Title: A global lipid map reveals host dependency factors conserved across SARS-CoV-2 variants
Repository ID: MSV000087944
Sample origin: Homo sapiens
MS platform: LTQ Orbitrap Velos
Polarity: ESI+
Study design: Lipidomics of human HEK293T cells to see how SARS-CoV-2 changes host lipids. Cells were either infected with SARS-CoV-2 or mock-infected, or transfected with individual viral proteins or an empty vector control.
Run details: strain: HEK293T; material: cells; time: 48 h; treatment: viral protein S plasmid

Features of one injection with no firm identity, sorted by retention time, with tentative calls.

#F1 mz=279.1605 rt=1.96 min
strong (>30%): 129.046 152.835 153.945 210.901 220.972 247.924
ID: Ion formula probably C16H23O4+. This scan alone may not settle the call.

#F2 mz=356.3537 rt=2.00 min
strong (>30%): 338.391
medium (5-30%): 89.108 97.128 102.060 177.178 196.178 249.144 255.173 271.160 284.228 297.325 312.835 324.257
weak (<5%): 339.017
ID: Ion formula probably C22H46NO2+. Some main peaks are unassigned, so the spectrum may be mixed.

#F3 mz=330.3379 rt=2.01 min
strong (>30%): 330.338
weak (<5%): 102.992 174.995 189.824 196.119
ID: Ion formula probably C20H44NO2+.

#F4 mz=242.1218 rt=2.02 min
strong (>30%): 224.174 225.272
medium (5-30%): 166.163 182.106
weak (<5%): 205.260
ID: Ion formula probably C12H20NO2S+. This scan alone may not settle the call. Some main peaks are unassigned, so the spectrum may be mixed.

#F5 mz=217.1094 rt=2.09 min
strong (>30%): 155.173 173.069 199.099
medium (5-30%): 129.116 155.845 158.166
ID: Losses from the precursor: H2O to 199.099. Formula: undetermined. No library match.

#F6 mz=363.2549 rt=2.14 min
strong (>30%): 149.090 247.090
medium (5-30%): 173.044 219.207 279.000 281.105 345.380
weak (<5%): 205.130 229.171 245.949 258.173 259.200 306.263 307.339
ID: Ion formula probably C22H35O4+. This scan alone may not settle the call. Some main peaks are unassigned, so the spectrum may be mixed.

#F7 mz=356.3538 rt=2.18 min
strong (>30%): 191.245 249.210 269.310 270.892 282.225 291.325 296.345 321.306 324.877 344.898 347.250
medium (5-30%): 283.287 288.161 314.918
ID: Ion formula probably C22H46NO2+. Some main peaks are unassigned, so the spectrum may be mixed.

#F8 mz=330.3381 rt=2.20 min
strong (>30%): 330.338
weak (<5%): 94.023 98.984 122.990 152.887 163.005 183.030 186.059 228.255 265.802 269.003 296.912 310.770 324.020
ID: Ion formula probably C20H44NO2+. This scan alone may not settle the call.

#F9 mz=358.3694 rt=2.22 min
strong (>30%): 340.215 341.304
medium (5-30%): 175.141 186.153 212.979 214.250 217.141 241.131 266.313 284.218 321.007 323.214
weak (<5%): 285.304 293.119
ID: Ion formula probably C22H48NO2+. Some main peaks are unassigned, so the spectrum may be mixed.

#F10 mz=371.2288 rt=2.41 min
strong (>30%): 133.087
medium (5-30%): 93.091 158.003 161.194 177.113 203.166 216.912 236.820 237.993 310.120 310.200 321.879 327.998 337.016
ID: The ion is C16H35O9+. This scan alone may not settle the call. Estimated probability 0.92.
Peak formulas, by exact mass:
  177.113 C8H17O4+ loss of C8H18O5
  133.087 C6H13O3+

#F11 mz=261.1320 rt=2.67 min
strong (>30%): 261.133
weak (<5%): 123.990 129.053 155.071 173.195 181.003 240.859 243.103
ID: The ion is C10H22NaO6+. This ion alone may not settle the call.

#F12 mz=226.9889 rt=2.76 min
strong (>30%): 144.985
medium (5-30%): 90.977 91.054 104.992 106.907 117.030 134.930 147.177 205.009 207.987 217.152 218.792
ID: Reads as inorganic or metal-containing ion. Estimated probability 0.80.

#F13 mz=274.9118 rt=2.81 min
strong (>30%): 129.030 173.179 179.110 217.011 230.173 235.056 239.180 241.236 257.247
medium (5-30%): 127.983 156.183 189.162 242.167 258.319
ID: Reads as inorganic or metal-containing ion. This scan alone may not settle the call. Estimated probability 0.77.

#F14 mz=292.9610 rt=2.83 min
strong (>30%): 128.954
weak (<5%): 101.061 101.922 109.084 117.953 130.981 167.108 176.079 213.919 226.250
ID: Reads as inorganic or metal-containing ion. Estimated probability 0.65.

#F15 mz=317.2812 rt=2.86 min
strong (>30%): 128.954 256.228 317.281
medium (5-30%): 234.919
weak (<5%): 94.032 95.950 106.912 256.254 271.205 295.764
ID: Ion C17H37N2O3+, likely [M+H]+ of C17H36N2O3; structure open. This scan alone may not settle the call. Estimated probability 0.76.
Structure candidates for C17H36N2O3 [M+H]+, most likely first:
  O=C(CCCCCCCCCCCO)NCCCNCCO (in silico) (0.06)
  CCCCCCCCCC(O)CC(=O)NCCCNCCO (in silico) (0.06)
  not listed (0.88)
Peak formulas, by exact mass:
  317.281 precursor
  256.228 C15H30NO2+ loss of C2H7NO

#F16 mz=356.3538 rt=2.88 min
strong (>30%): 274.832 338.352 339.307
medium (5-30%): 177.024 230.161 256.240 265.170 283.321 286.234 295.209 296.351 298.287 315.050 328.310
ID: Ion formula probably C22H46NO2+. Some main peaks are unassigned, so the spectrum may be mixed.

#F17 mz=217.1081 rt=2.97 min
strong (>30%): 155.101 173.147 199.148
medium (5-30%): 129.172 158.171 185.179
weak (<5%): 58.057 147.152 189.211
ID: Ion formula probably C10H17O5+. This scan alone may not settle the call. Some main peaks are unassigned, so the spectrum may be mixed.

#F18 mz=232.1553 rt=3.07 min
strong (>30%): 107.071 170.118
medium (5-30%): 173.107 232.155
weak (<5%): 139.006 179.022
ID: Ion formula probably C11H22NO4+. Estimated probability 0.64.
Peak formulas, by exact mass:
  232.155 precursor
  170.118 C9H16NO2+ loss of C2H6O2
  107.071 C4H11O3+ loss of C7H11NO

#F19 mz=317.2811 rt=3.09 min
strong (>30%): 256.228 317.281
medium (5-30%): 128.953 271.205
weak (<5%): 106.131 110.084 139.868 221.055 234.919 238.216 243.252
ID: Ion formula probably C17H37N2O3+. This ion alone may not settle the call. Estimated probability 0.59.
Peak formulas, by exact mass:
  317.281 precursor
  256.228 C15H30NO2+ loss of C2H7NO

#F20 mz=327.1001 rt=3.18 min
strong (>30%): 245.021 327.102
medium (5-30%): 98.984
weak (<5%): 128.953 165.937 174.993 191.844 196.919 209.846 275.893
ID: Candidate ion formulas, none certain: C20H16NaO3+, score 0.10. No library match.

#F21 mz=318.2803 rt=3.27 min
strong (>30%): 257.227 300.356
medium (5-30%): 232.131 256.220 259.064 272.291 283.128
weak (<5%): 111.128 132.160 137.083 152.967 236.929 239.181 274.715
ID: Ion formula probably C21H36NO+. Estimated probability 0.86.
Peak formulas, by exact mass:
  257.227 C19H29+ loss of C2H7NO
  256.220 C19H28+•

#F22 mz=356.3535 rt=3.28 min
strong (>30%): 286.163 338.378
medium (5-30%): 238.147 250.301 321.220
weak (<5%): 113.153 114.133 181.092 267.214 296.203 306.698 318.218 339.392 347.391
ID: Ion formula probably C22H46NO2+. Some main peaks are unassigned, so the spectrum may be mixed.

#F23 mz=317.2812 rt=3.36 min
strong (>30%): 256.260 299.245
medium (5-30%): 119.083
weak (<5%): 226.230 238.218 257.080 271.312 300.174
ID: The ion is C17H37N2O3+. This scan alone may not settle the call. Some main peaks are unassigned, so the spectrum may be mixed.

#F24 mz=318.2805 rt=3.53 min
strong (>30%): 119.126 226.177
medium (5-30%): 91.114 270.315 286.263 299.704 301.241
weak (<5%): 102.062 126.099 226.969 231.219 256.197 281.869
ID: Ion formula probably C21H36NO+. This scan alone may not settle the call. Some main peaks are unassigned, so the spectrum may be mixed.

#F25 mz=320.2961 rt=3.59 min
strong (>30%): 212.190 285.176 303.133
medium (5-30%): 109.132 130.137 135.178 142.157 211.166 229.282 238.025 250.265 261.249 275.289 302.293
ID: Ion formula probably C21H38NO+. This scan alone may not settle the call. Some main peaks are unassigned, so the spectrum may be mixed.

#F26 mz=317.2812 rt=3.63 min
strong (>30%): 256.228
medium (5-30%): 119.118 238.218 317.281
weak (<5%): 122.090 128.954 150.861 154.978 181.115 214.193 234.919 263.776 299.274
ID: Ion C17H37N2O3+, likely [M+H]+ of C17H36N2O3; structure open. Estimated probability 0.84.
Structure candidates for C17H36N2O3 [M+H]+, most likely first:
  O=C(CCCCCCCCCCCO)NCCCNCCO (in silico) (0.08)
  CCCCCCCCCC(O)CC(=O)NCCCNCCO (in silico) (0.07)
  not listed (0.85)
Peak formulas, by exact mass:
  317.281 precursor
  256.228 C15H30NO2+ loss of C2H7NO
  238.218 C15H28NO+ loss of C2H9NO2
  119.118 C5H15N2O+ loss of C12H22O2

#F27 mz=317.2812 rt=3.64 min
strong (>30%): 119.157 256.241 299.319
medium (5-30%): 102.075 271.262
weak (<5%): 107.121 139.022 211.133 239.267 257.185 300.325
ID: The ion is C17H37N2O3+. This scan alone may not settle the call. Some main peaks are unassigned, so the spectrum may be mixed.

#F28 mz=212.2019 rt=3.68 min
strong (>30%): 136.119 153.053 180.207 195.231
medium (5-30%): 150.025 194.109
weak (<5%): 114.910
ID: Ion formula probably C13H26NO+. Some main peaks are unassigned, so the spectrum may be mixed.

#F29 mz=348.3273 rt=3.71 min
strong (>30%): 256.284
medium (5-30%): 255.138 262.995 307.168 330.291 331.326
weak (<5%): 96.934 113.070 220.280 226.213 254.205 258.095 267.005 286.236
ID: Ion formula probably C23H42NO+. This scan alone may not settle the call. Some main peaks are unassigned, so the spectrum may be mixed.
